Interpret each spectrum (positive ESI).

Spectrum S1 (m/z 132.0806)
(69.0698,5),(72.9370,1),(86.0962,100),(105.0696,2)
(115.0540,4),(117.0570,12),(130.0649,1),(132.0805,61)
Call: Ion formula C9H10N+; adduct and structure open. May be an in-source fragment. Some main peaks are unassigned, so the spectrum may be mixed. Retention 3.0 min.

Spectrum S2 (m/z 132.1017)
(69.0697,6) <C5H9+ (loss of CH5NO2)>,(86.0961,100) <C5H12N+ (loss of CH2O2)>,(105.0698,2),(115.0540,5)
(117.0570,11),(130.0648,2)
Call: [M+H]+ of C6H13NO2; a weak lead is Isoleucine, CCC(C)C(N)C(=O)O or something close to it. Likely class: Carboxylic acids and derivatives. Confidence 0.52. Retention 3.0 min.
Possible structures for C6H13NO2 [M+H]+ (probability): Isoleucine, CCC(C)C(N)C(=O)O, p=26% | Leucine, CC(C)CC(N)C(=O)O, p=9% | Norleucine, CCCCC(N)C(=O)O, p=3% | other, p=62%

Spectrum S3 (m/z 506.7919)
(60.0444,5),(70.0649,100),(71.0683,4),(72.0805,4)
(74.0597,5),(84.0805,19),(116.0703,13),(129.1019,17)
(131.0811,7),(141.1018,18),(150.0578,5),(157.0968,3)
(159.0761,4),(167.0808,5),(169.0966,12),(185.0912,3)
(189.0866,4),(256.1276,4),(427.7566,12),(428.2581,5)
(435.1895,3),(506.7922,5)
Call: Low-mass fragments fit 169.0966 C8H13N2O2+, 141.1018 C7H13N2O+, 131.0811 C5H11N2O2+, 129.1019 C6H13N2O+, 116.0703 C5H10NO2+, 84.0805 C5H10N+, 70.0649 C4H8N+, 60.0444 C2H6NO+. Formula: undetermined. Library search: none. Retention 3.0 min.

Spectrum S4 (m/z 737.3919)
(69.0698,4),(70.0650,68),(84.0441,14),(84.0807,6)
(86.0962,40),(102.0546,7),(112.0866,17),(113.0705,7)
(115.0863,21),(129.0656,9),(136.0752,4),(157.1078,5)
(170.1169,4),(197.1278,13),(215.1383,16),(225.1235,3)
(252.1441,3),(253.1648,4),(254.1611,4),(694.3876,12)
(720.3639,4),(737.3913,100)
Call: Mass differences fit HNCO to 694.3876. Low-mass fragments fit 157.1078 C6H13N4O+, 136.0752 C8H10NO+, 129.0656 C5H9N2O2+, 115.0863 C5H11N2O+, 113.0705 C5H9N2O+, 112.0866 C5H10N3+, 102.0546 C4H8NO2+, 86.0962 C5H12N+, 84.0807 C5H10N+, 84.0441 C4H6NO+, 70.0650 C4H8N+, 69.0698 C5H9+. Formula candidates: C31H57N6O14+ (100% of fragment height); C36H57N4O12+ (97% of fragment height). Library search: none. Retention 3.1 min.

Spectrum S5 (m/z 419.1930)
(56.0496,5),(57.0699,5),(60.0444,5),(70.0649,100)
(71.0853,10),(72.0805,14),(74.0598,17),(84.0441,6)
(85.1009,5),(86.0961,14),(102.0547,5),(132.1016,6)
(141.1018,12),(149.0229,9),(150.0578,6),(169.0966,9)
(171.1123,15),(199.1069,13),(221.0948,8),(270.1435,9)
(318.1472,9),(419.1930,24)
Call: Low-mass fragments fit 171.1123 C8H15N2O2+, 169.0966 C8H13N2O2+, 141.1018 C7H13N2O+, 132.1016 C6H14NO2+, 102.0547 C4H8NO2+, 86.0961 C5H12N+, 85.1009 C6H13+, 84.0441 C4H6NO+, 74.0598 C3H8NO+, 72.0805 C4H10N+, 71.0853 C5H11+, 70.0649 C4H8N+, 57.0699 C4H9+. Formula: undetermined. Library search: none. Retention 3.3 min.

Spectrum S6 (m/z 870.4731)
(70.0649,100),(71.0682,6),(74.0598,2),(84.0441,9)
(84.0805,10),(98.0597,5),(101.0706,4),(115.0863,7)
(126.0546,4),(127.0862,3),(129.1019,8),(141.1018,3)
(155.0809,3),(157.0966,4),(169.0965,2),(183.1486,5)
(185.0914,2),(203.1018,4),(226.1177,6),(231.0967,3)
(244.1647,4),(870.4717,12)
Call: Ion formula probably C38H65N10O13+. What was isolated is the M+1 isotope of that ion. Confidence 0.73. Retention 3.3 min.

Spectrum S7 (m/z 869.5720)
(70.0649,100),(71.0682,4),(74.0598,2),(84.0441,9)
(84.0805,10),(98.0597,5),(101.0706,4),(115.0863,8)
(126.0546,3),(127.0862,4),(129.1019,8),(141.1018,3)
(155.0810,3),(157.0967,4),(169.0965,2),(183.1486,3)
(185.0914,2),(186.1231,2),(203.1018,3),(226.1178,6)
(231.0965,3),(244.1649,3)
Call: Low-mass fragments fit 129.1019 C6H13N2O+, 115.0863 C5H11N2O+, 98.0597 C5H8NO+, 84.0805 C5H10N+, 84.0441 C4H6NO+, 70.0649 C4H8N+. Formula: undetermined. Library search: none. Retention 3.4 min.

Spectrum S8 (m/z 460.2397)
(55.0543,11) <C4H7+>,(56.0496,7) <C3H6N+>,(70.0649,27) <C4H8N+>,(72.0806,100) <C4H10N+>
(74.0598,9) <C3H8NO+>,(84.0441,12) <C4H6NO+>,(84.0805,71) <C5H10N+>,(86.0961,58) <C5H12N+>
(87.0549,8) <C3H7N2O+>,(88.0388,6) <C3H6NO2+>,(102.0546,6) <C4H8NO2+>,(129.1019,44) <C6H13N2O+>
(133.0605,16) <C4H9N2O3+>,(141.1015,6) <C7H13N2O+>,(156.1015,8) <C8H14NO2+>,(173.1280,5) <C8H17N2O2+>
(187.1434,7) <C9H19N2O2+>,(201.1228,53) <C9H17N2O3+>,(229.1174,51) <C10H17N2O4+>,(232.1283,21) <C9H18N3O4+>
(246.1444,5) <C10H20N3O4+>,(328.1849,11) <C15H26N3O5+>
Call: Ion C19H34N5O8+, likely [M+H]+ of C19H33N5O8; structure open. Confidence 0.81. Retention 3.4 min.

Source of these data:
Source: Homo sapiens
Instrument: Q Exactive
Treatment: before Trikafta
Clinical group: cystic fibrosis
Project: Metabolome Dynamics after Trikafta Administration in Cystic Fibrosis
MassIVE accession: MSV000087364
